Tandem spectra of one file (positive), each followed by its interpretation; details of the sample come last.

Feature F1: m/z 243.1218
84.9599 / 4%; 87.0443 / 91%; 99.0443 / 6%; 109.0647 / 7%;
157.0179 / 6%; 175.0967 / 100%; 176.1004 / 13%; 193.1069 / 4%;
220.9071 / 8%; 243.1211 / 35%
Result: Best ion formula, uncertain: C12H19O5+. This scan alone may not settle the call. (p = 0.86). Observed at 45 s.

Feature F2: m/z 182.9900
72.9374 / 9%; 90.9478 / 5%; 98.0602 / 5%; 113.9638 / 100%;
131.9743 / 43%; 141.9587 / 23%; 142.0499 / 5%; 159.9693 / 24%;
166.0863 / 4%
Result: Reads as inorganic or metal-containing ion. This scan alone may not settle the call. (p = 0.78). Observed at 47 s.

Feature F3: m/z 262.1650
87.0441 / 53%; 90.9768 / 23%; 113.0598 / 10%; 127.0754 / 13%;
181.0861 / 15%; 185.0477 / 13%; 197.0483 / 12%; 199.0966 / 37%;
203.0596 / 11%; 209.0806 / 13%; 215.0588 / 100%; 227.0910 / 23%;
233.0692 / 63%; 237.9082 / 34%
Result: Composition C12H24NO5+; not identified further. This scan alone may not settle the call. Observed at 46 s.

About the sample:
Organism: Homo sapiens
Instrument: Q Exactive
Material: oral cavity swab
Method: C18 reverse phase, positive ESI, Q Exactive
Extract: ethanol-water (9:1)
Time: day 6
